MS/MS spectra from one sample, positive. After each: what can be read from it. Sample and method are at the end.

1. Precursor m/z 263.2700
≤ 10 %: [104.992, 109.065, 109.101, 113.059, 123.080, 123.116, 135.117, 137.060, 137.096, 146.154, 151.075, 151.112, 175.111, 189.128, 203.106, 203.143, 205.085, 205.122, 205.159, 217.122, 217.158, 221.117, 227.143, 245.117, 245.153, 245.190, 245.226]
> 70 %: [132.138 [C7H18NO+]]
-> Ion formula probably C14H35N2O2+. Confidence 0.74. It comes off at 753 s.

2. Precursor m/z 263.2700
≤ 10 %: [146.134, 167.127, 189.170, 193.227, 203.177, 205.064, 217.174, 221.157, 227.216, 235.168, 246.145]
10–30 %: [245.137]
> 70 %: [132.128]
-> Ion formula probably C14H35N2O2+. A better scan would help confirm this. Much of the strong signal is not assigned to this ion. It comes off at 754 s.

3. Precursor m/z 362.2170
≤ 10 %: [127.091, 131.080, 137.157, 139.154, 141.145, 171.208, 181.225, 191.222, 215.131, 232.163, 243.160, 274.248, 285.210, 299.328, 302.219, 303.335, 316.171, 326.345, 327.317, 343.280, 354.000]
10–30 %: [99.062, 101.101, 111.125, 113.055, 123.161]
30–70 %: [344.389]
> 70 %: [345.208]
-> The ion is C17H32NO7+. A better scan would help confirm this. It comes off at 740 s.

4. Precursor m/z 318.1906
≤ 10 %: [95.085 [C7H11+], 109.065 [C7H9O+], 109.100, 111.043, 111.080 [C7H11O+], 121.101, 123.080 [C8H11O+], 125.059 [C7H9O2+], 127.074, 137.096, 141.091 [C8H13O2+], 142.099, 143.070, 145.049 [C6H9O4+], 153.092, 167.106, 169.086 [C9H13O3+], 199.133, 203.092, 229.141, 257.995, 283.119]
10–30 %: [101.060 [C5H9O2+], 113.059 [C6H9O2+]]
30–70 %: [97.064 [C6H9O+], 115.075 [C6H11O2+], 157.086 [C8H13O3+]]
> 70 %: [99.044 [C5H7O2+]]
-> C15H28NO6+; most likely C15H24O6 as [M+NH4]+. No structure assigned. Confidence 0.87. It comes off at 741 s.
Ranked candidates for C15H24O6 [M+NH4]+: CC=COC1C(C2COC(C)(C)O2)OC2OC(C)(C)OC21: 11% | none of these: 89%

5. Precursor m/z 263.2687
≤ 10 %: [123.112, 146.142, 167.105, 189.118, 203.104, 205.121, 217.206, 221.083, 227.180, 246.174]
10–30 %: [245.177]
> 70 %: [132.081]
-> Ion formula probably C14H35N2O2+. A better scan would help confirm this. It comes off at 737 s.

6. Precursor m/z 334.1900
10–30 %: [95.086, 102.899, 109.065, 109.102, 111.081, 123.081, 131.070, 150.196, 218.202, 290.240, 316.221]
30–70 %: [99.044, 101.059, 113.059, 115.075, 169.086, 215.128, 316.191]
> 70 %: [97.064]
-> Low-mass fragments fit 109.102 C8H13+, 95.086 C7H11+. It comes off at 749 s.

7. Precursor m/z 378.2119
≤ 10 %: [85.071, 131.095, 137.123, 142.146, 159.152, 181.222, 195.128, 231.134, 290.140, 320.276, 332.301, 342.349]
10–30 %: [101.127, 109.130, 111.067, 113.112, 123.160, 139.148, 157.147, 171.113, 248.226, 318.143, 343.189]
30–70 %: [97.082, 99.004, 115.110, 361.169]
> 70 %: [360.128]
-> Ion formula probably C17H32NO8+. A better scan would help confirm this. It comes off at 758 s.

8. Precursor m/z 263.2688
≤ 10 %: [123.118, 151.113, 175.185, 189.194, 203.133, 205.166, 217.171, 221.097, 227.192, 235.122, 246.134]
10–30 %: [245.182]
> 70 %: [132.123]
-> Ion formula probably C14H35N2O2+. A better scan would help confirm this. Much of the strong signal is not assigned to this ion. It comes off at 746 s.

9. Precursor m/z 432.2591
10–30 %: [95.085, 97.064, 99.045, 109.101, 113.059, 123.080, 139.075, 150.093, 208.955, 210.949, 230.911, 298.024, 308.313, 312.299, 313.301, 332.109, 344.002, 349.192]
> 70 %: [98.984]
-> Low-mass fragments fit 99.045 C5H7O2+, 95.085 C7H11+. It comes off at 746 s.

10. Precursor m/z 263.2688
≤ 10 %: [95.085, 104.992, 109.065, 109.101, 121.101, 123.080, 123.117, 135.080, 135.117, 137.096, 146.154, 151.075, 151.112, 175.112, 177.127, 203.107, 203.143, 205.085, 205.122, 217.122, 217.159, 221.116, 227.143, 245.117, 245.153, 245.190, 245.226]
> 70 %: [132.138 [C7H18NO+]]
-> Ion formula probably C14H35N2O2+. Confidence 0.74. It comes off at 745 s.

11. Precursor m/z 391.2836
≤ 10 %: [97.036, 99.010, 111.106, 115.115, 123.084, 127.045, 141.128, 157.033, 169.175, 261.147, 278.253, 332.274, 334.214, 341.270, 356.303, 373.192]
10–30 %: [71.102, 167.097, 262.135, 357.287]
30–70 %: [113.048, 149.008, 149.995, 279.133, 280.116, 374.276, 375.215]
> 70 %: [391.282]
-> Ion formula probably C24H39O4+. A better scan would help confirm this. Much of the strong signal is not assigned to this ion. It comes off at 752 s.

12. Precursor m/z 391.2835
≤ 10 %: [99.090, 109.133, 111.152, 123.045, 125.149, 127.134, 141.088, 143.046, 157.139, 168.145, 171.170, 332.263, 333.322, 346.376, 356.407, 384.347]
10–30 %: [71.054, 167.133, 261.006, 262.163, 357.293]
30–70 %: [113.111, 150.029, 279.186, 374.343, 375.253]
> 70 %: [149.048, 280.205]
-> Ion formula probably C24H39O4+. A better scan would help confirm this. Much of the strong signal is not assigned to this ion. It comes off at 735 s.

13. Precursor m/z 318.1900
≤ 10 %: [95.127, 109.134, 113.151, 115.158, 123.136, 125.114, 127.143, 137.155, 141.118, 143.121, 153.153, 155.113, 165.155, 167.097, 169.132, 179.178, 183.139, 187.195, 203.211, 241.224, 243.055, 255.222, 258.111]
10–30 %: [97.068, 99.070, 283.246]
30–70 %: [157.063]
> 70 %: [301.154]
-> The ion is C15H28NO6+. A better scan would help confirm this. It comes off at 733 s.

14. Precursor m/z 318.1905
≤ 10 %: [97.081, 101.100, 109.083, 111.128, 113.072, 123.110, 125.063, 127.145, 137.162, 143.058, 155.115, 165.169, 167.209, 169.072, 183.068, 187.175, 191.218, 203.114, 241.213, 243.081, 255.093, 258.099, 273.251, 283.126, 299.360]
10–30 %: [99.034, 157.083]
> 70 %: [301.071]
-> The ion is C15H28NO6+. A better scan would help confirm this. Much of the strong signal is not assigned to this ion. It comes off at 760 s.

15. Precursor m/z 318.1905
≤ 10 %: [95.085 [C7H11+], 107.085, 109.065 [C7H9O+], 109.101, 111.044 [C6H7O2+], 111.080, 121.101, 123.081 [C8H11O+], 125.060 [C7H9O2+], 125.096, 127.076, 137.095 [C9H13O+], 141.091 [C8H13O2+], 145.049, 163.110, 165.091, 167.106, 169.086 [C9H13O3+], 203.090, 230.801, 257.998, 295.961]
10–30 %: [101.059 [C5H9O2+], 113.060 [C6H9O2+]]
30–70 %: [97.064 [C6H9O+], 115.075 [C6H11O2+], 157.086 [C8H13O3+]]
> 70 %: [99.044 [C5H7O2+]]
-> C15H28NO6+; most likely C15H24O6 as [M+NH4]+. No structure assigned. Confidence 0.88. It comes off at 759 s.
Ranked candidates for C15H24O6 [M+NH4]+: CC=COC1C(C2COC(C)(C)O2)OC2OC(C)(C)OC21: 11% | none of these: 89%

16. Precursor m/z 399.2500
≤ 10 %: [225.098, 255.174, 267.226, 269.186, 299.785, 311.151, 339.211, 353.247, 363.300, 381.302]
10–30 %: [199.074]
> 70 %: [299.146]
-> The ion is C18H40O7P+. A better scan would help confirm this. Much of the strong signal is not assigned to this ion. It comes off at 755 s.

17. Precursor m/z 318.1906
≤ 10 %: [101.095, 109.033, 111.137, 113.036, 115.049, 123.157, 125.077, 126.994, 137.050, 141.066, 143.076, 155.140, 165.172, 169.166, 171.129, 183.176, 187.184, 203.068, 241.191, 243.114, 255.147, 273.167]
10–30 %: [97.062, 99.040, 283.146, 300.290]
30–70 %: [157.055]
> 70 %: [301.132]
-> The ion is C15H28NO6+. A better scan would help confirm this. Much of the strong signal is not assigned to this ion. It comes off at 742 s.

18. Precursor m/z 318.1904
≤ 10 %: [95.067, 109.150, 113.121, 115.067, 123.161, 125.125, 127.158, 137.179, 141.142, 143.070, 153.172, 155.103, 165.121, 167.168, 170.969, 183.144, 241.194, 243.198, 258.102, 259.124, 265.156, 299.015]
10–30 %: [97.094, 99.025, 169.104, 283.231]
30–70 %: [157.021]
> 70 %: [301.164 [C15H25O6+]]
-> C15H28NO6+; most likely C15H24O6 as [M+NH4]+. No structure assigned. A better scan would help confirm this. Confidence 0.87. It comes off at 751 s.

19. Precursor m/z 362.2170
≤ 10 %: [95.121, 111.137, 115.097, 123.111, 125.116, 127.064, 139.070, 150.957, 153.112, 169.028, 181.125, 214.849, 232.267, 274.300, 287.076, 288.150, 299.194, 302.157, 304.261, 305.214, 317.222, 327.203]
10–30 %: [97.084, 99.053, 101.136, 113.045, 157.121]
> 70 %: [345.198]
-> Ion formula probably C17H32NO7+. A better scan would help confirm this. It comes off at 759 s.

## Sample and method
MS platform: LTQ Velos ETD
Study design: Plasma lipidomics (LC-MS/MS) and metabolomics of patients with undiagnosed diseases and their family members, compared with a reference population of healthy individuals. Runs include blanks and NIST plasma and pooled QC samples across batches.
Method: LC-MS/MS lipidomics, positive mode
Run type: blank
Study: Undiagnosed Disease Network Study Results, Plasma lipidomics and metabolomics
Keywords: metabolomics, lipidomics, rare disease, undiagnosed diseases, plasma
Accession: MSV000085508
